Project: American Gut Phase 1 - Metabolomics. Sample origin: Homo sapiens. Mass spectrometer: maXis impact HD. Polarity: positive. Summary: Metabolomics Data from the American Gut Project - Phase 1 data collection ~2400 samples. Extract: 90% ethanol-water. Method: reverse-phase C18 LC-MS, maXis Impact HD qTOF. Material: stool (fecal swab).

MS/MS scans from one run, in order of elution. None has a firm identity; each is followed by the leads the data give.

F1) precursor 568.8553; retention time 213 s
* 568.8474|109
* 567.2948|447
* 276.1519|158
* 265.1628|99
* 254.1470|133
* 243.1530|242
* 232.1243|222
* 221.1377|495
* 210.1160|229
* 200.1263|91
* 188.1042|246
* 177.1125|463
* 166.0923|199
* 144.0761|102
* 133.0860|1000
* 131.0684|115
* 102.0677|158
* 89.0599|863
Small ions: 144.0761 C5H10N3O2+, 133.0860 C6H13O3+, 89.0599 C4H9O2+. Commonly read as 133.0860 (polyethylene glycol unit), 89.0599 (polyethylene glycol unit), though other structures fit.

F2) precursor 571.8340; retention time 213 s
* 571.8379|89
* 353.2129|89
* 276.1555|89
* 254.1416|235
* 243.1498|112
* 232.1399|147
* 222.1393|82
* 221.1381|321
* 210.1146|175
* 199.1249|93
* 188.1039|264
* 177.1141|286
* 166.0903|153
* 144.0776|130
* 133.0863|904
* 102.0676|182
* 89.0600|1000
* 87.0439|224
Small ions: 133.0863 C6H13O3+, 89.0600 C4H9O2+, 87.0439 C4H7O2+. Commonly read as 133.0863 (polyethylene glycol unit), 89.0600 (polyethylene glycol unit), though other structures fit.

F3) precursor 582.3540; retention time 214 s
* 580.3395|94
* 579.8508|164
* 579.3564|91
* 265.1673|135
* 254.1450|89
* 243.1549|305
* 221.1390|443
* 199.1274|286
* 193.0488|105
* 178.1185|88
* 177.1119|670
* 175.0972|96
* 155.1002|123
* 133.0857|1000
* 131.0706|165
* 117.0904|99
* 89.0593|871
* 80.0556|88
Small ions: 131.0706 C6H11O3+, 89.0593 C4H9O2+. Commonly read as 89.0593 (polyethylene glycol unit), though other structures fit.

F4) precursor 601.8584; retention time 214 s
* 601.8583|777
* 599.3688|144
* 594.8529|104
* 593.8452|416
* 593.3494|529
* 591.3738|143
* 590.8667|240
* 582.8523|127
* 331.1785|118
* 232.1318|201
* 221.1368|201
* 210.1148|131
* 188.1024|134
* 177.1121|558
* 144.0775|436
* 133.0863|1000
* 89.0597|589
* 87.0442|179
Small ions: 133.0863 C6H13O3+, 89.0597 C4H9O2+, 87.0442 C4H7O2+. Commonly read as 133.0863 (polyethylene glycol unit), 89.0597 (polyethylene glycol unit), though other structures fit.

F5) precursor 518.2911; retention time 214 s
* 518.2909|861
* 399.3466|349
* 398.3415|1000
Ion formula probably C27H45NNaO5S+. Another ion of the same compound would help confirm this.

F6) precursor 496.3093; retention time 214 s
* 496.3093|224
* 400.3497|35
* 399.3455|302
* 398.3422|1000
Ion formula probably C27H46NO5S+. Likely class: Steroids and steroid derivatives. Confidence 0.52.
Assigned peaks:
  m/z 398.3422 C27H44NO+
  m/z 496.3093 C27H46NO5S+ precursor

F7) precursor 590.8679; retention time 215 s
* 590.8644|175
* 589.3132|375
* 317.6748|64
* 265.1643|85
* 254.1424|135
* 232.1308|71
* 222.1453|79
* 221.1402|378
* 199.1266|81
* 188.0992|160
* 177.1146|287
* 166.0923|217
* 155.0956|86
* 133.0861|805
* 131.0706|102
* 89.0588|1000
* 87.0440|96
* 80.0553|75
Small ions: 133.0861 C6H13O3+, 131.0706 C6H11O3+, 89.0588 C4H9O2+, 87.0440 C4H7O2+. Commonly read as 133.0861 (polyethylene glycol unit), 89.0588 (polyethylene glycol unit), though other structures fit.

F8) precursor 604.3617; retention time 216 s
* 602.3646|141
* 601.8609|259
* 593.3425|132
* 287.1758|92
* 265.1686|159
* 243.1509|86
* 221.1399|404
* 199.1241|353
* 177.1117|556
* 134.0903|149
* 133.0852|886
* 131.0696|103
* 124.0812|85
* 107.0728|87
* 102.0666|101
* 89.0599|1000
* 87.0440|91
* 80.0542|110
Ion formula probably C27H55O14+. What was isolated is the M+1 isotope of that ion. Confidence 0.57.

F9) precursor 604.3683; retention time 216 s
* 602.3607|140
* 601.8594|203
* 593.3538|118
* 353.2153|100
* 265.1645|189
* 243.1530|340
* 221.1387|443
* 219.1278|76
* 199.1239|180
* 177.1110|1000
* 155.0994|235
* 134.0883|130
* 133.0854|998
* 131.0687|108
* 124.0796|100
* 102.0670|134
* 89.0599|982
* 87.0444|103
Ion formula probably C30H54NO11+. A better scan would help confirm this. Confidence 0.85.
Assigned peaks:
  m/z 87.0444 C4H7O2+
  m/z 89.0599 C4H9O2+
  m/z 133.0854 C6H13O3+
  m/z 177.1110 C8H17O4+
  m/z 221.1387 C10H21O5+
  m/z 265.1645 C12H25O6+
  m/z 353.2153 C16H33O8+

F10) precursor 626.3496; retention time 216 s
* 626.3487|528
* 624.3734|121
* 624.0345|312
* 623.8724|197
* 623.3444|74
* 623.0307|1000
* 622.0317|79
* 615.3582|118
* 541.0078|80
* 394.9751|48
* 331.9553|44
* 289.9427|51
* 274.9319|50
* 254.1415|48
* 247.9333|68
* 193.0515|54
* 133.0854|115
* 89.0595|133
Ion formula probably C30H53NNaO11+. Another ion of the same compound would help confirm this. Much of the strong signal is not assigned to this ion.

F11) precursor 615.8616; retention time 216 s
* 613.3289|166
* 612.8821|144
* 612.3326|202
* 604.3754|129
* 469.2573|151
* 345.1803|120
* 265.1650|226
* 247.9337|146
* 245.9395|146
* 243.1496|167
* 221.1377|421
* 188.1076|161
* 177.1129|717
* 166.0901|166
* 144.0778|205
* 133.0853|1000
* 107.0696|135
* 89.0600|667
Small ions: 107.0696 C4H11O3+, 89.0600 C4H9O2+. Commonly read as 89.0600 (polyethylene glycol unit), though other structures fit.

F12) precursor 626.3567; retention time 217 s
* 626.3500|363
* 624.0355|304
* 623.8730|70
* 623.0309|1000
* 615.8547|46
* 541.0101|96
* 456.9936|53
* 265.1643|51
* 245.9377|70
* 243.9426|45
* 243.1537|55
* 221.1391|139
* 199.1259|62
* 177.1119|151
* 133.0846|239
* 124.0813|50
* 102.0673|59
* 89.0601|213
Ion formula probably C29H56NO11S+. This spectrum alone may not be enough to confirm it. Much of the strong signal is not assigned to this ion.

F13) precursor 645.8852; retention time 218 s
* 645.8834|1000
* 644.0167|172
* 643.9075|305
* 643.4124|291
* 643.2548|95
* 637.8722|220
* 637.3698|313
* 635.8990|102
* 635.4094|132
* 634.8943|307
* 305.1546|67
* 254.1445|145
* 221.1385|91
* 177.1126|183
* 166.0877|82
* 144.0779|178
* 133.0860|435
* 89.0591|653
Small ions: 133.0860 C6H13O3+, 89.0591 C4H9O2+. Commonly read as 133.0860 (polyethylene glycol unit), 89.0591 (polyethylene glycol unit), though other structures fit.

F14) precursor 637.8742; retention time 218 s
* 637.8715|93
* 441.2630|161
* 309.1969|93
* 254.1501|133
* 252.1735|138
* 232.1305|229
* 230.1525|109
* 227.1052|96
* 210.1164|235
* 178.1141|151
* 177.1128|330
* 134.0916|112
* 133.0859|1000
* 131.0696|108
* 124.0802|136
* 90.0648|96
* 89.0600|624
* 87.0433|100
Small ions: 133.0859 C6H13O3+, 89.0600 C4H9O2+, 87.0433 C4H7O2+. Commonly read as 133.0859 (polyethylene glycol unit), 89.0600 (polyethylene glycol unit), though other structures fit.

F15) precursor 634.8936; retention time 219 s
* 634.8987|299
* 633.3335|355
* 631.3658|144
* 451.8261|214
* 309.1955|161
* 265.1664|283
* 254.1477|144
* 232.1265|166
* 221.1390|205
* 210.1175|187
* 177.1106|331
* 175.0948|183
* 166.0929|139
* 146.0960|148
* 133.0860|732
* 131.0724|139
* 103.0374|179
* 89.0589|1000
Small ions: 146.0960 C10H12N+, 133.0860 C6H13O3+, 89.0589 C4H9O2+. Commonly read as 133.0860 (polyethylene glycol unit), 89.0589 (polyethylene glycol unit), though other structures fit.

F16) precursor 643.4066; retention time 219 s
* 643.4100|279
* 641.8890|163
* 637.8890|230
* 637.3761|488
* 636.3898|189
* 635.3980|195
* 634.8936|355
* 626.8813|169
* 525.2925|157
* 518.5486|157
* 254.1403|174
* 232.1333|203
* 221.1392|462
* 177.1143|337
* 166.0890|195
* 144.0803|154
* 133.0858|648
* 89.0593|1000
Ion formula probably C34H59O11+. A better scan would help confirm this. Much of the strong signal is not assigned to this ion.

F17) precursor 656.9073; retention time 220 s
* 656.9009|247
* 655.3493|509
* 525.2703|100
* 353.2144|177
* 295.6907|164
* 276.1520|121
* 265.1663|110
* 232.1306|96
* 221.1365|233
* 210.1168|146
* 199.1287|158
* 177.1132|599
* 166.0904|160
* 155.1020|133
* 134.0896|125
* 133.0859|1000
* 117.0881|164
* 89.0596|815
Small ions: 133.0859 C6H13O3+, 89.0596 C4H9O2+. Commonly read as 133.0859 (polyethylene glycol unit), 89.0596 (polyethylene glycol unit), though other structures fit.

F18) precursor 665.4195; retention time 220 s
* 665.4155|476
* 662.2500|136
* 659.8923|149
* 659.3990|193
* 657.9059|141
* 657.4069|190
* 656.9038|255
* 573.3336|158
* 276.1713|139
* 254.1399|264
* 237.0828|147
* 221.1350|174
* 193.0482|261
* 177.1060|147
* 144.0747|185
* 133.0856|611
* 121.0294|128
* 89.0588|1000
Ion formula probably C32H66KO11+. A better scan would help confirm this.

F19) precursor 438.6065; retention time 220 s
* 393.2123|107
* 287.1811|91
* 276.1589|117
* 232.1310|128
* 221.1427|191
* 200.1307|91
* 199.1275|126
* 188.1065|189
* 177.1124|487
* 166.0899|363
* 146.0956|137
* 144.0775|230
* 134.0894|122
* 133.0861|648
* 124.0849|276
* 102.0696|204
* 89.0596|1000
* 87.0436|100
Small ions: 146.0956 C10H12N+, 133.0861 C6H13O3+, 89.0596 C4H9O2+, 87.0436 C4H7O2+. Commonly read as 133.0861 (polyethylene glycol unit), 89.0596 (polyethylene glycol unit), though other structures fit.

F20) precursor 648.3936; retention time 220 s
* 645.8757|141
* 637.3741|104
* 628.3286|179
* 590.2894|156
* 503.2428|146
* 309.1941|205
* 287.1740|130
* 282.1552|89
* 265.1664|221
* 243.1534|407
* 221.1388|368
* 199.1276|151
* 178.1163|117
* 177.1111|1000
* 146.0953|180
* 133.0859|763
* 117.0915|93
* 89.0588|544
Ion formula probably C32H58NO12+. A better scan would help confirm this. Confidence 0.80.
Assigned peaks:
  m/z 89.0588 C4H9O2+
  m/z 117.0915 C6H13O2+
  m/z 133.0859 C6H13O3+
  m/z 146.0953 C10H12N+
  m/z 177.1111 C8H17O4+
  m/z 221.1388 C10H21O5+
  m/z 265.1664 C15H23NO3+•
  m/z 282.1552 C11H24NO7+
  m/z 309.1941 C17H27NO4+•

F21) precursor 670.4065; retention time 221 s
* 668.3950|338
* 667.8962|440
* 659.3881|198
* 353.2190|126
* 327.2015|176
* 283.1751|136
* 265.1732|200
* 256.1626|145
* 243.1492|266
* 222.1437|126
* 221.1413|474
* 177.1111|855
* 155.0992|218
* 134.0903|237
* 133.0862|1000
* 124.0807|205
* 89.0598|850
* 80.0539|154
Small ions: 133.0862 C6H13O3+, 89.0598 C4H9O2+. Commonly read as 133.0862 (polyethylene glycol unit), 89.0598 (polyethylene glycol unit), though other structures fit.

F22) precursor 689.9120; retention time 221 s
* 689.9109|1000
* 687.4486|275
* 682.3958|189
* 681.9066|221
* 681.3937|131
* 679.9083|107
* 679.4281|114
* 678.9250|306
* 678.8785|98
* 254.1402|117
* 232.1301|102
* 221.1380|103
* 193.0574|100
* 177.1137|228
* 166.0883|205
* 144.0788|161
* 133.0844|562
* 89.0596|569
Small ions: 89.0596 C4H9O2+. Commonly read as 89.0596 (polyethylene glycol unit), though other structures fit.

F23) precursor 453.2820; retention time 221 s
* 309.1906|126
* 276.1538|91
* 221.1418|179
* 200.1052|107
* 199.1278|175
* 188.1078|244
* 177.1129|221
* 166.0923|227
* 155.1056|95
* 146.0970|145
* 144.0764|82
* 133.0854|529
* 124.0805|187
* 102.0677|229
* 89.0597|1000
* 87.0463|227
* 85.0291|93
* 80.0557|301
Small ions: 146.0970 C10H12N+, 89.0597 C4H9O2+, 85.0291 C4H5O2+. Commonly read as 89.0597 (polyethylene glycol unit), though other structures fit.

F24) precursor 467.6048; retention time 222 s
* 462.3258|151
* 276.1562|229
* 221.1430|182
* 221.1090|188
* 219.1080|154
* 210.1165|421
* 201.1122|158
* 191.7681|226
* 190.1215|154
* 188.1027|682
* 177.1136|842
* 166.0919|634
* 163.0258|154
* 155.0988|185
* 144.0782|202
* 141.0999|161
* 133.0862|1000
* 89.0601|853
Small ions: 133.0862 C6H13O3+, 89.0601 C4H9O2+. Commonly read as 133.0862 (polyethylene glycol unit), 89.0601 (polyethylene glycol unit), though other structures fit.

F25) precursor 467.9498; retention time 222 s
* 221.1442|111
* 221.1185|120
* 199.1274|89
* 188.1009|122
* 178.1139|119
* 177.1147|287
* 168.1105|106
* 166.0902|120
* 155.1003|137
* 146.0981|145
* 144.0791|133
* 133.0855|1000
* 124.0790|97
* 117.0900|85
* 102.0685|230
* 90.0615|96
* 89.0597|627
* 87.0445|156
Small ions: 89.0597 C4H9O2+, 87.0445 C4H7O2+. Commonly read as 89.0597 (polyethylene glycol unit), though other structures fit.
